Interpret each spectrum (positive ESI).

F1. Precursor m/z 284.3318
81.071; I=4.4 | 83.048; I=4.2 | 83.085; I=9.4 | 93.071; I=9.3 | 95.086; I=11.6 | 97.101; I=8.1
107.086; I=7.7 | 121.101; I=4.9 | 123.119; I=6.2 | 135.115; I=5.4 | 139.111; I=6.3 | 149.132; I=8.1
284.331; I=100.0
Fragment formulas: 97.101 C7H13+, 83.085 C6H11+. Ion formula probably C19H42N+. It comes off at 7.7 min.

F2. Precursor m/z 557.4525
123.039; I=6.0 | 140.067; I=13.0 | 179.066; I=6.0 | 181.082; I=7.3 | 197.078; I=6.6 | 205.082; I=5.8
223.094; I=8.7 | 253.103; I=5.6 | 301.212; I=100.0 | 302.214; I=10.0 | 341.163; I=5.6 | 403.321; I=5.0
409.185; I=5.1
Formula candidates: C31H61N2O6+, score 0.47. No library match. It comes off at 8.9 min.

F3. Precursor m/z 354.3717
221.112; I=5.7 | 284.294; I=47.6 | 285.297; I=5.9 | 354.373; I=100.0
C23H48NO+; most likely C23H47NO as [M+H]+. No structure assigned. This scan alone may not settle the call. Estimated probability 0.86. It comes off at 10.1 min.
Ranked candidates for C23H47NO [M+H]+: amylamine-C18:0, CCCCCCCCCCCCCCCCCC(=O)NCCCCC, p=0.24; N-(3-methylbutyl)octadecanamide, CCCCCCCCCCCCCCCCCC(=O)NCCC(C)C, p=0.11; CCCCCNC(=O)CCCCCCCCCCCCCCC(C)C (in silico), p=0.04; CCCCCCCCCCCCCCCCCC(=O)NCC(C)CC (in silico), p=0.03; none of these, p=0.58

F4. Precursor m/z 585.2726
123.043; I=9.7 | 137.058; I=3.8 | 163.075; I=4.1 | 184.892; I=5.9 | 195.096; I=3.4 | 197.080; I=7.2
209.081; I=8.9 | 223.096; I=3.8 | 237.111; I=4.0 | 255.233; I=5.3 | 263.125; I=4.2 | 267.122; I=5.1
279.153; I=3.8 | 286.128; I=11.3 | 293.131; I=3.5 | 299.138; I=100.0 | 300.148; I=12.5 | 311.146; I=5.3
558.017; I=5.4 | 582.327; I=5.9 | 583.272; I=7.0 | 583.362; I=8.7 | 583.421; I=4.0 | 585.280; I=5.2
No confident formula. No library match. It comes off at 9.5 min.

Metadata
Source: Homo sapiens
Acquired on: maXis
Preparation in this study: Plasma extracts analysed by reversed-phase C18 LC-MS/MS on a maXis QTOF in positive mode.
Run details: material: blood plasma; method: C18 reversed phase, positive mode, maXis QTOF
Study: ONR - Human-Plasma - QTOF
Repository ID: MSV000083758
